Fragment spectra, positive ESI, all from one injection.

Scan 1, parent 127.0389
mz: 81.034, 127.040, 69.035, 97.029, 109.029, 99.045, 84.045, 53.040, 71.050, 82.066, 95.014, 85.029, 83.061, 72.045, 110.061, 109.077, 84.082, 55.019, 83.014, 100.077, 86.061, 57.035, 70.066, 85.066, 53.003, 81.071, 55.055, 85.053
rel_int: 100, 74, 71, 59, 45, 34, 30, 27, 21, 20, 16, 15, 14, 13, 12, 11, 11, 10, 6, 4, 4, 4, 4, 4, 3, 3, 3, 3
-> By mass alone: 109.029 C6H5O2+, 99.045 C5H7O2+, 97.029 C5H5O2+, 95.014 C5H3O2+, 85.029 C4H5O2+, 81.034 C5H5O+, 71.050 C4H7O+, 69.035 C4H5O+. RT = 357 s

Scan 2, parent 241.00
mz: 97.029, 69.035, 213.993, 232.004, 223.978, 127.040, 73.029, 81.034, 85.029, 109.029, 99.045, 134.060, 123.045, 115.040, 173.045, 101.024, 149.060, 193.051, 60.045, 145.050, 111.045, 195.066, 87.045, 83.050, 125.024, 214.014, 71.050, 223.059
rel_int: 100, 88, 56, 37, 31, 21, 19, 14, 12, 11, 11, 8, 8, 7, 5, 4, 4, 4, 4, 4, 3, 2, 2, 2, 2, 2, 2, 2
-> By mass alone: 115.040 C5H7O3+, 109.029 C6H5O2+, 97.029 C5H5O2+, 85.029 C4H5O2+, 81.034 C5H5O+, 69.035 C4H5O+. RT = 361 s

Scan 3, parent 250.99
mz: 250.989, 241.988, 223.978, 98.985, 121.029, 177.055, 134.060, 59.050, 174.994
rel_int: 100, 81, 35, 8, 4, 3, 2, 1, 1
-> Reads as inorganic or metal-containing ion. RT = 363 s

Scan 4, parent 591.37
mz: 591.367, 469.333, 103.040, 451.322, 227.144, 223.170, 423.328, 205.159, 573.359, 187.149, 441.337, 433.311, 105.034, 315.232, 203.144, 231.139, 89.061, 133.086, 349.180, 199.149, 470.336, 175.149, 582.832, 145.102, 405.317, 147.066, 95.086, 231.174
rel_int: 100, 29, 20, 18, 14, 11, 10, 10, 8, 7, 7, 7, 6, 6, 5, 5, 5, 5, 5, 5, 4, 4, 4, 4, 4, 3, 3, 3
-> By mass alone: 145.102 C11H13+, 133.086 C6H13O3+, 103.040 C4H7O3+, 95.086 C7H11+, 89.061 C4H9O2+. RT = 365 s

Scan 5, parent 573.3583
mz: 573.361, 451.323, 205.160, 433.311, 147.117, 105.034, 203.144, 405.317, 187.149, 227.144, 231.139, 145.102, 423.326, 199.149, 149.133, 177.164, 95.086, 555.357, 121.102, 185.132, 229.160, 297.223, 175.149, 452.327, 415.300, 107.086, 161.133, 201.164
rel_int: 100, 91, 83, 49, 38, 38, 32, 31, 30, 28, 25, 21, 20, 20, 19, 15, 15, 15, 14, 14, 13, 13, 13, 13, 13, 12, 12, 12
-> By mass alone: 161.133 C12H17+, 149.133 C11H17+, 147.117 C11H15+, 145.102 C11H13+, 121.102 C9H13+, 107.086 C8H11+, 95.086 C7H11+. RT = 370 s

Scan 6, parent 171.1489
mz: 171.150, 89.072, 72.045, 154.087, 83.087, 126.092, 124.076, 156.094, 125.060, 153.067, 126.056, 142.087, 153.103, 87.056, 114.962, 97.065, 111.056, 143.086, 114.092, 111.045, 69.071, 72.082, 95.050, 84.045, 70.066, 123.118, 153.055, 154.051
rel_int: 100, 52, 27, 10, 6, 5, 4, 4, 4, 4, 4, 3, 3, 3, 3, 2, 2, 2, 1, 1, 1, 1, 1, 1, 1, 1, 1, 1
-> By mass alone: 126.092 C7H12NO+, 89.072 C3H9N2O+, 87.056 C3H7N2O+, 83.087 C6H11+, 72.045 C3H6NO+. RT = 373 s

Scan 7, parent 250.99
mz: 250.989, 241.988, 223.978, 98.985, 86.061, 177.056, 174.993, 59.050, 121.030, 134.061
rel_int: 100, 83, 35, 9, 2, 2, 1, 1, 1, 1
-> Reads as inorganic or metal-containing ion. RT = 374 s

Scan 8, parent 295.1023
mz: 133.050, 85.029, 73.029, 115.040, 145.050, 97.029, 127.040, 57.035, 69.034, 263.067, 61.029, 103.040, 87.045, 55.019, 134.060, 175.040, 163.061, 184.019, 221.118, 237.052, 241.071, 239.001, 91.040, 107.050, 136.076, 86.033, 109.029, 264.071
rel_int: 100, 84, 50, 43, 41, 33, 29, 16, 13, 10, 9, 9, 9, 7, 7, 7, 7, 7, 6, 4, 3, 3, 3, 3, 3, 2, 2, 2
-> By mass alone: 127.040 C6H7O3+, 115.040 C5H7O3+, 103.040 C4H7O3+, 97.029 C5H5O2+, 87.045 C4H7O2+, 85.029 C4H5O2+, 73.029 C3H5O2+, 69.034 C4H5O+. RT = 378 s

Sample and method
Sample origin: Cellulomonas_sp
Acquired on: Q Exactive
Preparation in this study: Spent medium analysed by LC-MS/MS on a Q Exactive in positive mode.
Material: spent medium
Method: Q Exactive, positive mode, LC-MS/MS
Strain: URHD0024
Treatment: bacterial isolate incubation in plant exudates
Dataset: Avena isolates exudates uptake
Tags: Avena, isolates, exudates, uptake
